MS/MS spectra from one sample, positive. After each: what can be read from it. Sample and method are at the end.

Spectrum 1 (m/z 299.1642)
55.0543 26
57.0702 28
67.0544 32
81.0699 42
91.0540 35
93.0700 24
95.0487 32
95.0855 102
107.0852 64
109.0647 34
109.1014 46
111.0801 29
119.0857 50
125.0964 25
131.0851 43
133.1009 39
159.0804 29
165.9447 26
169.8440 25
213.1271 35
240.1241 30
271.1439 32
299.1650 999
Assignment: Tentative composition C19H23O3+. (p = 0.89). Retention 4.7 min.
Peaks:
- 299.1650: C19H23O3+ precursor
- 213.1271: C15H17O+ (C4H6O2 lost)
- 159.0804: C11H11O+
- 133.1009: C10H13+
- 131.0851: C10H11+
- 125.0964: C8H13O+
- 119.0857: C9H11+
- 111.0801: C7H11O+
- 109.1014: C8H13+
- 109.0647: C7H9O+
- 107.0852: C8H11+
- 95.0855: C7H11+
- 95.0487: C6H7O+
- 93.0700: C7H9+
- 91.0540: C7H7+
- 81.0699: C6H9+
- 67.0544: C5H7+
- 57.0702: C4H9+
- 55.0543: C4H7+

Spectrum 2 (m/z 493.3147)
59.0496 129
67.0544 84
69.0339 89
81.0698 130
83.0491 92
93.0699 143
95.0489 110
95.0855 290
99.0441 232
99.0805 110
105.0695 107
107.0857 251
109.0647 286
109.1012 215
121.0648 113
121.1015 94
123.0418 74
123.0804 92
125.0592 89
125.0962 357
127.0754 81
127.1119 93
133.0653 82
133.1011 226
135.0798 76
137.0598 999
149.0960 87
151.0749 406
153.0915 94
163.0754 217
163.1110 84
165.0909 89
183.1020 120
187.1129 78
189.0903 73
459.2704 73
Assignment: Tentative composition C28H45O7+. (p = 0.63). Retention 4.8 min.
Peaks:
- 189.0903: C12H13O2+
- 183.1020: C10H15O3+
- 165.0909: C10H13O2+
- 163.1110: C11H15O+
- 163.0754: C10H11O2+
- 153.0915: C9H13O2+
- 151.0749: C9H11O2+
- 149.0960: C10H13O+
- 137.0598: C8H9O2+
- 135.0798: C9H11O+
- 133.1011: C10H13+
- 133.0653: C9H9O+
- 127.1119: C8H15O+
- 127.0754: C7H11O2+
- 125.0962: C8H13O+
- 125.0592: C7H9O2+
- 123.0804: C8H11O+
- 121.1015: C9H13+
- 121.0648: C8H9O+
- 109.1012: C8H13+
- 109.0647: C7H9O+
- 107.0857: C8H11+
- 105.0695: C8H9+
- 99.0805: C6H11O+
- 99.0441: C5H7O2+
- 95.0855: C7H11+
- 95.0489: C6H7O+
- 93.0699: C7H9+
- 83.0491: C5H7O+
- 81.0698: C6H9+
- 69.0339: C4H5O+
- 67.0544: C5H7+
- 59.0496: C3H7O+

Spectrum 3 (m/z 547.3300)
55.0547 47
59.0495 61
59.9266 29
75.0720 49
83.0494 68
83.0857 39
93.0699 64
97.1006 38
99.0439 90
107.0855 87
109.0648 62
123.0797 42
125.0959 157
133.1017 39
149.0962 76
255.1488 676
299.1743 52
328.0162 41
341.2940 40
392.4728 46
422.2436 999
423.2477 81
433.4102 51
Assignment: Tentative composition C24H51O13+. A better scan would help confirm this. Much of the strong signal is not assigned to this ion. Retention 4.8 min.

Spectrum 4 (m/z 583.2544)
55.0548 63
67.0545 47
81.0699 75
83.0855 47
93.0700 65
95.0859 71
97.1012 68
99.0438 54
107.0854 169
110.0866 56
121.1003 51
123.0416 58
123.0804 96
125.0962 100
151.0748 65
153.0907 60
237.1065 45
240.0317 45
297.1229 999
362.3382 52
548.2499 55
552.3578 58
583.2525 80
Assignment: Tentative composition C33H35N4O6+. (p = 0.79). Retention 5.0 min.
Peaks:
- 583.2525: C33H35N4O6+ precursor
- 297.1229: C17H17N2O3+
- 153.0907: C9H13O2+
- 151.0748: C9H11O2+
- 125.0962: C8H13O+
- 123.0804: C8H11O+
- 121.1003: C9H13+
- 107.0854: C8H11+
- 99.0438: C5H7O2+
- 97.1012: C7H13+
- 95.0859: C7H11+
- 93.0700: C7H9+
- 83.0855: C6H11+
- 81.0699: C6H9+
- 67.0545: C5H7+
- 55.0548: C4H7+

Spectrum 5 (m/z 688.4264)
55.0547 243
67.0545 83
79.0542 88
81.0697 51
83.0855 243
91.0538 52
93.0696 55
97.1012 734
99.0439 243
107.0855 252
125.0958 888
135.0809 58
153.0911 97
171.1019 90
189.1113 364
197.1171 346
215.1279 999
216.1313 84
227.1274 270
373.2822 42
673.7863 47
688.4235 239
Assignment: By mass alone: 171.1019 C9H15O3+, 153.0911 C9H13O2+, 135.0809 C9H11O+, 125.0958 C8H13O+, 107.0855 C8H11+, 99.0439 C5H7O2+, 97.1012 C7H13+, 93.0696 C7H9+, 91.0538 C7H7+, 83.0855 C6H11+, 81.0697 C6H9+, 79.0542 C6H7+, 67.0545 C5H7+, 55.0547 C4H7+. Retention 5.0 min.

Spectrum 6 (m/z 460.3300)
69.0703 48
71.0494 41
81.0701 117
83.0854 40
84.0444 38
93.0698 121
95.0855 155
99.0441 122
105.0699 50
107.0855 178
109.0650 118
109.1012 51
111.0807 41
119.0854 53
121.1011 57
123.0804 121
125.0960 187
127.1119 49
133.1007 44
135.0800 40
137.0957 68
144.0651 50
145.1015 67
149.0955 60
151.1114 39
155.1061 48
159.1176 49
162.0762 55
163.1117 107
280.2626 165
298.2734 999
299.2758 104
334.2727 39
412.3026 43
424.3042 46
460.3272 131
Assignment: By mass alone: 163.1117 C11H15O+, 162.0762 C6H12NO4+, 145.1015 C11H13+, 144.0651 C6H10NO3+, 137.0957 C9H13O+, 125.0960 C8H13O+, 123.0804 C8H11O+, 121.1011 C9H13+, 119.0854 C9H11+, 109.1012 C8H13+, 109.0650 C7H9O+, 107.0855 C8H11+, 105.0699 C8H9+, 99.0441 C5H7O2+, 95.0855 C7H11+, 93.0698 C7H9+, 81.0701 C6H9+. Retention 5.3 min.

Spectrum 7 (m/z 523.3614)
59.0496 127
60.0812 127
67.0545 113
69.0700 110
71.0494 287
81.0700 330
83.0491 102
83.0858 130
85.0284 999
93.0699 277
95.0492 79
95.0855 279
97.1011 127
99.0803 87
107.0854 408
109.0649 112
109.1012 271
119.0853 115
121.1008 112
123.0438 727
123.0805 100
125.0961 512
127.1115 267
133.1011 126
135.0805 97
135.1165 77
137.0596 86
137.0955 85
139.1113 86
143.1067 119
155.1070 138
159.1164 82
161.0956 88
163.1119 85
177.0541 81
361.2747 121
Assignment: Tentative composition C30H51O7+. (p = 0.73). Retention 5.6 min.
Peaks:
- 361.2747: C23H37O3+
- 177.0541: C10H9O3+
- 163.1119: C11H15O+
- 161.0956: C11H13O+
- 159.1164: C12H15+
- 155.1070: C9H15O2+
- 143.1067: C8H15O2+
- 139.1113: C9H15O+
- 137.0955: C9H13O+
- 137.0596: C8H9O2+
- 135.1165: C10H15+
- 135.0805: C9H11O+
- 133.1011: C10H13+
- 127.1115: C8H15O+
- 125.0961: C8H13O+
- 123.0805: C8H11O+
- 123.0438: C7H7O2+
- 121.1008: C9H13+
- 119.0853: C9H11+
- 109.1012: C8H13+
- 109.0649: C7H9O+
- 107.0854: C8H11+
- 99.0803: C6H11O+
- 97.1011: C7H13+
- 95.0855: C7H11+
- 95.0492: C6H7O+
- 93.0699: C7H9+
- 85.0284: C4H5O2+
- 83.0858: C6H11+
- 83.0491: C5H7O+
- 81.0700: C6H9+
- 71.0494: C4H7O+
- 69.0700: C5H9+
- 67.0545: C5H7+
- 59.0496: C3H7O+

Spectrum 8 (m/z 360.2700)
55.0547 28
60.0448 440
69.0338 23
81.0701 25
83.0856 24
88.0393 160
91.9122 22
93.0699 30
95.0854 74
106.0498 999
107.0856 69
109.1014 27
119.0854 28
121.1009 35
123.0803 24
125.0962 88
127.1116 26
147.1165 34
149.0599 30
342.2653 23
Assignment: By mass alone: 125.0962 C8H13O+, 107.0856 C8H11+, 106.0498 C3H8NO3+, 95.0854 C7H11+, 88.0393 C3H6NO2+, 60.0448 C2H6NO+. Retention 5.9 min.

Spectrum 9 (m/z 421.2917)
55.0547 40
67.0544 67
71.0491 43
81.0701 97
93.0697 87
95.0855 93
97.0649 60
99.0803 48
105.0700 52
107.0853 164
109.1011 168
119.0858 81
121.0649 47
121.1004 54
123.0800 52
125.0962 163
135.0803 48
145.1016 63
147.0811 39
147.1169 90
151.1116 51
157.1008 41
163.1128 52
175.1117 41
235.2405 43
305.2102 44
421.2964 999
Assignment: By mass alone: 157.1008 C12H13+, 151.1116 C10H15O+, 147.1169 C11H15+, 145.1016 C11H13+, 135.0803 C9H11O+, 125.0962 C8H13O+, 121.0649 C8H9O+, 119.0858 C9H11+, 109.1011 C8H13+, 107.0853 C8H11+, 105.0700 C8H9+, 99.0803 C6H11O+, 97.0649 C6H9O+, 95.0855 C7H11+, 93.0697 C7H9+, 81.0701 C6H9+, 71.0491 C4H7O+, 67.0544 C5H7+, 55.0547 C4H7+. Retention 6.3 min.

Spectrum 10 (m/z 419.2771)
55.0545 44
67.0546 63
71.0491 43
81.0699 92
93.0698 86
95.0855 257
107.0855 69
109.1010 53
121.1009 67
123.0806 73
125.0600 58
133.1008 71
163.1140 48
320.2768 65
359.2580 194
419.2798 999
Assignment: Candidate ion formulas, none certain: C25H39O5+, score 0.45. By mass alone: 133.1008 C10H13+, 125.0600 C7H9O2+, 123.0806 C8H11O+, 121.1009 C9H13+, 109.1010 C8H13+, 107.0855 C8H11+, 95.0855 C7H11+, 93.0698 C7H9+, 81.0699 C6H9+, 71.0491 C4H7O+, 67.0546 C5H7+, 55.0545 C4H7+. Retention 6.4 min.

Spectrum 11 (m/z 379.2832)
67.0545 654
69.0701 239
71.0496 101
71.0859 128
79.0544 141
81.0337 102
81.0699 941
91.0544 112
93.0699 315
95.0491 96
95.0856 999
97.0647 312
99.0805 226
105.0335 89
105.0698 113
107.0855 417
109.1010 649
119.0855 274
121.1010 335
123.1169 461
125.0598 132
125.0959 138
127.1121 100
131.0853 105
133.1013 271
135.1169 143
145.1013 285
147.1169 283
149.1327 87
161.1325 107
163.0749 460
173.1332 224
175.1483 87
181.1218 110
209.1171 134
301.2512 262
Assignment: Tentative composition C23H39O4+. Retention 6.4 min.
Peaks:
- 209.1171: C12H17O3+
- 181.1218: C11H17O2+
- 175.1483: C13H19+
- 173.1332: C13H17+
- 163.0749: C10H11O2+
- 161.1325: C12H17+
- 149.1327: C11H17+
- 147.1169: C11H15+
- 145.1013: C11H13+
- 135.1169: C10H15+
- 133.1013: C10H13+
- 131.0853: C10H11+
- 127.1121: C8H15O+
- 125.0959: C8H13O+
- 125.0598: C7H9O2+
- 123.1169: C9H15+
- 121.1010: C9H13+
- 119.0855: C9H11+
- 109.1010: C8H13+
- 107.0855: C8H11+
- 105.0698: C8H9+
- 105.0335: C7H5O+
- 99.0805: C6H11O+
- 97.0647: C6H9O+
- 95.0856: C7H11+
- 95.0491: C6H7O+
- 93.0699: C7H9+
- 91.0544: C7H7+
- 81.0699: C6H9+
- 81.0337: C5H5O+
- 79.0544: C6H7+
- 71.0859: C5H11+
- 71.0496: C4H7O+
- 69.0701: C5H9+
- 67.0545: C5H7+

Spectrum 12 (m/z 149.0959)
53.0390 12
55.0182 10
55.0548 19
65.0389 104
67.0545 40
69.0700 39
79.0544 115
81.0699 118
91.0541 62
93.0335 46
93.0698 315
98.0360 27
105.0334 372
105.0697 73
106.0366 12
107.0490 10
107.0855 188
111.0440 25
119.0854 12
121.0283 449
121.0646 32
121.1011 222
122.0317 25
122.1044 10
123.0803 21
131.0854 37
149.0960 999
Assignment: Composition C10H13O+; not identified further. (p = 1.00). Retention 6.8 min.
Peaks:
- 149.0960: C10H13O+ precursor
- 131.0854: C10H11+ (H2O lost)
- 123.0803: C8H11O+ (C2H2 lost)
- 121.1011: C9H13+ (CO lost)
- 121.0646: C8H9O+ (C2H4 lost)
- 107.0855: C8H11+ (C2H2O lost)
- 105.0697: C8H9+ (C2H4O lost)
- 105.0334: C7H5O+ (C3H8 lost)
- 93.0698: C7H9+ (C3H4O lost)
- 93.0335: C6H5O+ (C4H8 lost)
- 91.0541: C7H7+ (C3H6O lost)
- 81.0699: C6H9+ (C4H4O lost)
- 79.0544: C6H7+ (C4H6O lost)
- 69.0700: C5H9+ (C5H4O lost)
- 67.0545: C5H7+ (C5H6O lost)
- 65.0389: C5H5+ (C5H8O lost)
- 55.0548: C4H7+ (C6H6O lost)

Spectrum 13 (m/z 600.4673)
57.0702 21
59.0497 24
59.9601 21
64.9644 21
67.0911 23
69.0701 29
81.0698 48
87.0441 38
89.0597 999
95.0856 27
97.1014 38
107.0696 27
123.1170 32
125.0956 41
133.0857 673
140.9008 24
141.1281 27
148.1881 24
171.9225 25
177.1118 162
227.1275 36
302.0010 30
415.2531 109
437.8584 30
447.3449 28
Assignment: [M+NH4]+ of C30H62O10; probably Polidocanol, CCCCCCCCCCCCOCCOCCOCCOCCOCCOCCOCCOCCOCCO or a near isomer. Likely class: Organooxygen compounds. (p = 0.84). Retention 6.9 min.
Peaks:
- 415.2531: C18H39O10+
- 177.1118: C8H17O4+
- 133.0857: C6H13O3+
- 125.0956: C8H13O+
- 89.0597: C4H9O2+
- 81.0698: C6H9+
Candidates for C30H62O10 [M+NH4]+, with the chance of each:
- 0.84 Polidocanol, CCCCCCCCCCCCOCCOCCOCCOCCOCCOCCOCCOCCOCCO
- 0.16 not listed

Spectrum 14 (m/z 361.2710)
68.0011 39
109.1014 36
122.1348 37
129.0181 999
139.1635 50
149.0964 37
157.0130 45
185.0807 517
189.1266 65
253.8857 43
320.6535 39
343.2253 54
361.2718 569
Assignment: Composition C21H38NaO3+; not identified further. This ion alone may not settle the call. Much of the strong signal is not assigned to this ion. Retention 7.3 min.

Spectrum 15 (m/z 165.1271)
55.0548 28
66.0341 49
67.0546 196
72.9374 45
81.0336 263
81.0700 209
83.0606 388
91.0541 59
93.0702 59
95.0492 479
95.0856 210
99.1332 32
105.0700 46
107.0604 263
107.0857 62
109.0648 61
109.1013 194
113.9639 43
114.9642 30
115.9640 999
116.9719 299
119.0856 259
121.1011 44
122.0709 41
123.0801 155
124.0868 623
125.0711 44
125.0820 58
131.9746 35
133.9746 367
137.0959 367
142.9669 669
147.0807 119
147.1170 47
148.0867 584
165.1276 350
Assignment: Tentative composition C11H17O+. Retention 7.7 min.

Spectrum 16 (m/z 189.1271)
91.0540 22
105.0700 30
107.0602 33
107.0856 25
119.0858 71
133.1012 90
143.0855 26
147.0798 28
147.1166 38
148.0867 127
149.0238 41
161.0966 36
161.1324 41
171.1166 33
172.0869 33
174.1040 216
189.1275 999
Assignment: Tentative composition C13H17O+. (p = 0.81). Retention 7.8 min.
Peaks:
- 189.1275: C13H17O+ precursor
- 174.1040: C12H14O+•
- 171.1166: C13H15+ (H2O lost)
- 161.1324: C12H17+ (CO lost)
- 161.0966: C11H13O+ (C2H4 lost)
- 147.1166: C11H15+ (C2H2O lost)
- 147.0798: C10H11O+ (C3H6 lost)
- 143.0855: C11H11+ (C2H6O lost)
- 133.1012: C10H13+ (C3H4O lost)
- 119.0858: C9H11+ (C4H6O lost)
- 107.0856: C8H11+ (C5H6O lost)
- 105.0700: C8H9+ (C5H8O lost)
- 91.0540: C7H7+ (C6H10O lost)

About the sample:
Source: Homo sapiens
Mass spectrometer: Q Exactive
Study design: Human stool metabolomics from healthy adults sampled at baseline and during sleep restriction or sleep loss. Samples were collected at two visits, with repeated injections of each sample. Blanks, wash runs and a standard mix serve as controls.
Sample metadata: time: visit 2; material: stool; treatment: sleep restriction/sleep loss; method: C18 reverse phase, positive mode, Q Exactive; extract: ethanol-water (9:1)
Data set: ONR Primary - Stool
Accession: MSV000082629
